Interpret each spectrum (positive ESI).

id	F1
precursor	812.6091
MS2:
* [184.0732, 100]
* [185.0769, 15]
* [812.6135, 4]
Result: [M+H]+ of PC 38:4, C46H84NO8P. The selected precursor is its M+2 isotope peak. Confidence 0.90. Observed at 7.7 min. CE 21.

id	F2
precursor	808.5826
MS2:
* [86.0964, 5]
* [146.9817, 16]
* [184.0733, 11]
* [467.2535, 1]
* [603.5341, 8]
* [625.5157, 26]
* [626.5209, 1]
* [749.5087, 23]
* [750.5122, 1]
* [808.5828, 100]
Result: The ion is C44H84NNaO8P+. Confidence 0.95. Observed at 7.8 min. CE 21.
Annotated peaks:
- 86.0964 = C5H12N+
- 146.9817 = C2H5NaO4P+
- 603.5341 = C39H71O4+
- 749.5087 = C41H75NaO8P+
- 808.5828 = C44H84NNaO8P+ precursor

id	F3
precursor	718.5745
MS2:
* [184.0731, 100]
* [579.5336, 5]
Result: Likely the lipid PC O-32:1 (C40H80NO7P, [M+H]+). Confidence 0.84. Observed at 7.8 min. CE 21.
Annotated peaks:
- 184.0731 = C5H15NO4P+
- 579.5336 = C37H71O4+

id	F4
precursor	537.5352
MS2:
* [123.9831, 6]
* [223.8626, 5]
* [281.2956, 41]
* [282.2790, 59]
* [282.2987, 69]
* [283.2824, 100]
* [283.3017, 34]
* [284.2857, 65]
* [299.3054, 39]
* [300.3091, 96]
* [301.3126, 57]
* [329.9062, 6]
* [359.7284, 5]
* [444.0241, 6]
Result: Tentative composition C34H69N2O2+. Much of the strong signal is not assigned to this ion. Observed at 7.8 min. CE 21.

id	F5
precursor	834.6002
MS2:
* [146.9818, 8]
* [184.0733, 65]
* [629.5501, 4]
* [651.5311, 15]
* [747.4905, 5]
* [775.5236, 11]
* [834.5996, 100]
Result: Likely formula C48H84NO8P ([M+H]+, ion C48H85NO8P+). This scan alone may not settle the call. Confidence 0.85. Observed at 7.8 min. CE 21.
Annotated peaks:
- 184.0733 = C5H15NO4P+
- 629.5501 = C41H73O4+
- 651.5311 = C36H76O7P+
- 834.5996 = C48H85NO8P+ precursor

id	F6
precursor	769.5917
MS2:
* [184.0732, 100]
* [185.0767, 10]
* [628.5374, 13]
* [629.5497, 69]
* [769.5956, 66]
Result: Likely the lipid PC O-36:4 (C44H82NO7P, [M+H]+). The selected precursor is its M+1 isotope peak. Confidence 0.80. Observed at 7.8 min. CE 21.

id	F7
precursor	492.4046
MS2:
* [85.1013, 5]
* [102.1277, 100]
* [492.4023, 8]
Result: [M+H]+ of C30H53NO4; best candidate, uncertain: CCCCCCNC(=O)CCC(C)C1CCC2C3C(O)CC4CC(O)CCC4(C)C3CC(O)C12C. Confidence 0.51. Observed at 7.8 min. CE 21.
Structure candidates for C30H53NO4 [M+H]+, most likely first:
- 0.51 CCCCCCNC(=O)CCC(C)C1CCC2C3C(O)CC4CC(O)CCC4(C)C3CC(O)C12C
- 0.04 CCCCCCNC(=O)CCC(C)C1CCC2C3C(O)C(O)C4CC(O)CCC4(C)C3CCC12C (in silico)
- 0.45 none of these
Annotated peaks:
- 85.1013 = C6H13+
- 102.1277 = C6H16N+
- 492.4023 = C30H54NO4+ precursor

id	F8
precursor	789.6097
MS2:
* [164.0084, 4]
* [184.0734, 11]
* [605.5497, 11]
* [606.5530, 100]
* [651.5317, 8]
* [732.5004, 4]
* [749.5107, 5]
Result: The ion is C43H86N2O8P+. Another ion of the same compound would help confirm this. Observed at 7.8 min. CE 21.

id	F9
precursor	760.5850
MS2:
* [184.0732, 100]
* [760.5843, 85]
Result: Likely formula C42H82NO8P ([M+H]+, ion C42H83NO8P+). Confidence 0.86. Observed at 7.8 min. CE 21.
Annotated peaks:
- 184.0732 = C5H15NO4P+
- 760.5843 = C42H83NO8P+ precursor

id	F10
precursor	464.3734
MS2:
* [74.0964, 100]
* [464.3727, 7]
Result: Tentative composition C28H50NO4+. Confidence 0.71. Observed at 7.8 min. CE 21.
Annotated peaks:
- 74.0964 = C4H12N+
- 464.3727 = C28H50NO4+ precursor

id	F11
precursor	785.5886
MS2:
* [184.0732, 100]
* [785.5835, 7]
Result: Likely the lipid PC 36:3 (C44H82NO8P, [M+H]+). The selected precursor is its M+1 isotope peak. Confidence 0.85. The spectrum may be mixed. Observed at 7.8 min. CE 21.

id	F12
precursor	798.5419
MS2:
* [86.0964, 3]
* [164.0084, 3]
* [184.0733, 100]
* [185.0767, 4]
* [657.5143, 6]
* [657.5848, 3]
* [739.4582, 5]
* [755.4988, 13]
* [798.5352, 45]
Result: Tentatively the lipid PC 34:1 (C42H82NO8P, [M+K]+). Another ion of the same compound would help confirm this. Confidence 0.68. The spectrum may be mixed. Observed at 7.8 min. CE 21.
Annotated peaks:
- 755.4988 = C40H77KO8P+
- 798.5352 = C42H82KNO8P+ precursor

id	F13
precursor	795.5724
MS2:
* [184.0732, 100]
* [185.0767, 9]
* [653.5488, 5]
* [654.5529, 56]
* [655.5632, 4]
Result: The ion is C45H81NO8P+. The selected precursor is its M+1 isotope peak. Confidence 0.96. The spectrum may be mixed. Observed at 7.8 min. CE 21.

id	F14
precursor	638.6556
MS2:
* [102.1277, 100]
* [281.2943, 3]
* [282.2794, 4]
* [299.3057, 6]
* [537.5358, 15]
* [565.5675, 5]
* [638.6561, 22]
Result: Formula candidates: C40H84N3O2+ (88% of fragment height). Under C40H84N3O2+: fragments: 565.5675 C36H73N2O2+, 537.5358 C34H69N2O2+, 299.3057 C18H39N2O+, 282.2794 C18H36NO+, 102.1277 C6H16N+. Observed at 7.8 min. CE 21.

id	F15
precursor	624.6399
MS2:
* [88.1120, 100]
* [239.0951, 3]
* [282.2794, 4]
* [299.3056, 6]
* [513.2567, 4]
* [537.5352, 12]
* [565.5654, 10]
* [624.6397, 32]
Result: Precursor loses C3H9N to 565.5654. Formula candidates: C39H82N3O2+ (60% of fragment height). Observed at 7.8 min. CE 21.

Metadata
Source: Homo sapiens; human cytomegalovirus
Instrument: Thermo Orbitrap Exploris 240
Material: cultured primary fibroblast cells
Method: positive mode, reversed phase C18
Treatment: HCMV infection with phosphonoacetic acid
Dose: 100 ug/mL
Time: 72 hours post infection
Strain: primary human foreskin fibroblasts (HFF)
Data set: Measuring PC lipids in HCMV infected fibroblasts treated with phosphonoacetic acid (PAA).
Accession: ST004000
